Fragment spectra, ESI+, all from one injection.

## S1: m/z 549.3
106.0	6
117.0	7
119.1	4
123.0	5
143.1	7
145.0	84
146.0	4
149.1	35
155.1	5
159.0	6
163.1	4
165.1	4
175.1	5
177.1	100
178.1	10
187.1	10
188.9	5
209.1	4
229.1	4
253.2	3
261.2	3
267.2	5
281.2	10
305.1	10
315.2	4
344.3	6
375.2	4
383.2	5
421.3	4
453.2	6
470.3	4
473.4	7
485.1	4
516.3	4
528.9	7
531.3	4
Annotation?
Ion C31H49O8+, likely [M+H]+ of C31H48O8; structure open. (p = 0.76). tR 261 s.

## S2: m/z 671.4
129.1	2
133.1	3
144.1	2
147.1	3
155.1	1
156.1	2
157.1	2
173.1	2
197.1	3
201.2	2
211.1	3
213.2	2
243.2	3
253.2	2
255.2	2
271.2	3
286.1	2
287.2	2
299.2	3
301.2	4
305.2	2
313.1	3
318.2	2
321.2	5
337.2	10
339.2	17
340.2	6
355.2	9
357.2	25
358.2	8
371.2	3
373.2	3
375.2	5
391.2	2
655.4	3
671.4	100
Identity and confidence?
Tentative composition C40H56NaO7+. Another ion of the same compound would help confirm this. (p = 0.61). tR 265 s.

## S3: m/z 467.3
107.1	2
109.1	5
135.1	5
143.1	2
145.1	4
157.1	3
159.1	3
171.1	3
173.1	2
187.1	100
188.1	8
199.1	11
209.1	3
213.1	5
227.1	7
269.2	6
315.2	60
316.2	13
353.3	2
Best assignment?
Ion C30H43O4+, likely [M+H]+ of C30H42O4; structure open. (p = 0.74). tR 275 s.

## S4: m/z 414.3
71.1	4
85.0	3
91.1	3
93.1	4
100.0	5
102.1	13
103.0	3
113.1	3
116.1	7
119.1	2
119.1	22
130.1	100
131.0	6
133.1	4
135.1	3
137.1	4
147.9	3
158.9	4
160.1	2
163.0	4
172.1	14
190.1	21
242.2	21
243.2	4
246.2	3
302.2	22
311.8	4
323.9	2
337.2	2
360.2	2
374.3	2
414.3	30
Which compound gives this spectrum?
Ion C23H44NO5+, likely [M+H]+ of C23H43NO5; structure open. (p = 0.88). tR 293 s.

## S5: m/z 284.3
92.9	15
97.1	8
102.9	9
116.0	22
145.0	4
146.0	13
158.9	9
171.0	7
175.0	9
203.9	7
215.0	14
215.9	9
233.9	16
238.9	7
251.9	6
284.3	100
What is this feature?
Tentative composition C18H38NO+. This scan alone may not settle the call. tR 317 s.

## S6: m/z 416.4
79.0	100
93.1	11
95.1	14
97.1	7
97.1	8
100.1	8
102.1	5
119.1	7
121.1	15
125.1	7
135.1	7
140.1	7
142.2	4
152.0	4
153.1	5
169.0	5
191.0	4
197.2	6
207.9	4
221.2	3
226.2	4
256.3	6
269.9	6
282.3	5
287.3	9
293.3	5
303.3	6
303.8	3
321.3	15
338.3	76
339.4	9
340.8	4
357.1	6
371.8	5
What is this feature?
Tentative composition C27H46NO2+. This scan alone may not settle the call. (p = 0.76). tR 320 s.

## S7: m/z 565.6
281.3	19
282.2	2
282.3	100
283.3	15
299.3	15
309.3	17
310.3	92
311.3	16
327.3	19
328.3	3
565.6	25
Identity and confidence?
[M+H]+ of C36H72N2O2; probably N-[2-(hexadecanoylamino)ethyl]octadecanamide, CCCCCCCCCCCCCCCCCC(=O)NCCNC(=O)CCCCCCCCCCCCCCC or a near isomer. (p = 0.73). tR 341 s.
Ranked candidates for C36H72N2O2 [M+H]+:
- N-[2-(hexadecanoylamino)ethyl]octadecanamide, CCCCCCCCCCCCCCCCCC(=O)NCCNC(=O)CCCCCCCCCCCCCCC, p=73%
- none of these, p=27%

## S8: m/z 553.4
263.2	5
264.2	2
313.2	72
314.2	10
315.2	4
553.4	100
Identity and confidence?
Ion C30H58NaO5S+, likely [M+Na]+ of C30H58O5S; structure open. (p = 0.71). tR 348 s.
Ranked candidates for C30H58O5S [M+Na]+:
- Didodecyl 3,3'-sulphinylbispropionate, CCCCCCCCCCCCOC(=O)CC[S+]([O-])CCC(=O)OCCCCCCCCCCCC, p=37%
- none of these, p=63%

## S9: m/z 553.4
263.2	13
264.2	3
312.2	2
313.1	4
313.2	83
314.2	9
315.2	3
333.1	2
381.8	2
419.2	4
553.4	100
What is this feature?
Tentative composition C30H58NaO5S+. (p = 0.71). tR 350 s.
Ranked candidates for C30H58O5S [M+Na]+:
- Didodecyl 3,3'-sulphinylbispropionate, CCCCCCCCCCCCOC(=O)CC[S+]([O-])CCC(=O)OCCCCCCCCCCCC, p=37%
- none of these, p=63%

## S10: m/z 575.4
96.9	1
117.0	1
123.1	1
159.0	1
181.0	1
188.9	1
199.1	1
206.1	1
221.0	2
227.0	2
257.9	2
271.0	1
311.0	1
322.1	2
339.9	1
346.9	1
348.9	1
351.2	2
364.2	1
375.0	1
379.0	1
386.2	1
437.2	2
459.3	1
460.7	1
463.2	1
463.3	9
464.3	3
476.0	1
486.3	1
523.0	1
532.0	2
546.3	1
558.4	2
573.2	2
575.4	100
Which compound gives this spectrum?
Tentative composition C33H60NaO6+. This scan alone may not settle the call. tR 376 s.

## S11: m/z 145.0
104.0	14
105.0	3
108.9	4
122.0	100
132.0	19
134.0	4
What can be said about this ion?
Likely inorganic or metal-containing ion. (p = 0.80). tR 412 s.

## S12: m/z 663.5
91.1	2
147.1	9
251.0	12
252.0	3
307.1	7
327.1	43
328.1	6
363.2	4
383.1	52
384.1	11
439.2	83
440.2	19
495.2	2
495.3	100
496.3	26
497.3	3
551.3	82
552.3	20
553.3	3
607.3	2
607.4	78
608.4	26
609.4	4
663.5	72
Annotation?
Likely Tris(2,4-di-tert-butylphenyl)phosphate, CC(C)(C)c1ccc(OP(=O)(Oc2ccc(C(C)(C)C)cc2C(C)(C)C)Oc2ccc(C(C)(C)C)cc2C(C)(C)C)c(C(C)(C)C)c1 (C42H63O4P, [M+H]+). (p = 0.83). tR 414 s.
Ranked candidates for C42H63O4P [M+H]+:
- Tris(2,4-di-tert-butylphenyl)phosphate, CC(C)(C)c1ccc(OP(=O)(Oc2ccc(C(C)(C)C)cc2C(C)(C)C)Oc2ccc(C(C)(C)C)cc2C(C)(C)C)c(C(C)(C)C)c1, p=83%
- none of these, p=17%

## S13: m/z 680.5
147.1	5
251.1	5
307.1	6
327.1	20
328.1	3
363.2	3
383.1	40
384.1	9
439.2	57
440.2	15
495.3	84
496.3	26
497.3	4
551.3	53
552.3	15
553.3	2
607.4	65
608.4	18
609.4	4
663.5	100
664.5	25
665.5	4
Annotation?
Likely Tris(2,4-di-tert-butylphenyl)phosphate, CC(C)(C)c1ccc(OP(=O)(Oc2ccc(C(C)(C)C)cc2C(C)(C)C)Oc2ccc(C(C)(C)C)cc2C(C)(C)C)c(C(C)(C)C)c1 (C42H63O4P, [M+NH4]+). Likely class: Organic phosphoric acids and derivatives. (p = 0.85). tR 415 s.
Ranked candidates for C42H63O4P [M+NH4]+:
- Tris(2,4-di-tert-butylphenyl)phosphate, CC(C)(C)c1ccc(OP(=O)(Oc2ccc(C(C)(C)C)cc2C(C)(C)C)Oc2ccc(C(C)(C)C)cc2C(C)(C)C)c(C(C)(C)C)c1, p=85%
- none of these, p=15%

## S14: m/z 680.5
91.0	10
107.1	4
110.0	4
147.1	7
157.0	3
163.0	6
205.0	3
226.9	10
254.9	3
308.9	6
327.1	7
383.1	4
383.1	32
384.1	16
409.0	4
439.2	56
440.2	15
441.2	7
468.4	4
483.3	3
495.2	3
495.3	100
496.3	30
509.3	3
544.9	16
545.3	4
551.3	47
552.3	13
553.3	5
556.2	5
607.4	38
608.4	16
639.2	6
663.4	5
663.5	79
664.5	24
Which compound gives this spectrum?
Likely Tris(2,4-di-tert-butylphenyl)phosphate, CC(C)(C)c1ccc(OP(=O)(Oc2ccc(C(C)(C)C)cc2C(C)(C)C)Oc2ccc(C(C)(C)C)cc2C(C)(C)C)c(C(C)(C)C)c1 (C42H63O4P, [M+NH4]+). Likely class: Organic phosphoric acids and derivatives. (p = 0.82). tR 416 s.
Ranked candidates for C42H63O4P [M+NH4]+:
- Tris(2,4-di-tert-butylphenyl)phosphate, CC(C)(C)c1ccc(OP(=O)(Oc2ccc(C(C)(C)C)cc2C(C)(C)C)Oc2ccc(C(C)(C)C)cc2C(C)(C)C)c(C(C)(C)C)c1, p=82%
- none of these, p=18%

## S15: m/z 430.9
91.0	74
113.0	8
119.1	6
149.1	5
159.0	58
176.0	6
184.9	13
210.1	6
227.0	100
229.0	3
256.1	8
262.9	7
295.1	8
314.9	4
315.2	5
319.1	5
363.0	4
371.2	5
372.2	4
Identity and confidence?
Likely inorganic or metal-containing ion. (p = 0.80). tR 417 s.

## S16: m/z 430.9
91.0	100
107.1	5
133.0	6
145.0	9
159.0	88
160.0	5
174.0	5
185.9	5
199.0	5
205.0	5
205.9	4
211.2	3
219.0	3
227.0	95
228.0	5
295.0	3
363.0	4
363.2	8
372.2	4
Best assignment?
Likely inorganic or metal-containing ion. (p = 0.80). tR 420 s.

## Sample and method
Instrument: Maxis II HD Bruker q-TOF
Preparation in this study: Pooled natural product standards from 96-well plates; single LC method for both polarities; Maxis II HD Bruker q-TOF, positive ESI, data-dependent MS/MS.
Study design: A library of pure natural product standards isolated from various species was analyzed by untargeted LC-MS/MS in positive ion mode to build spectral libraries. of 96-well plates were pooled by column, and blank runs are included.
Run details: run type: standard
Project: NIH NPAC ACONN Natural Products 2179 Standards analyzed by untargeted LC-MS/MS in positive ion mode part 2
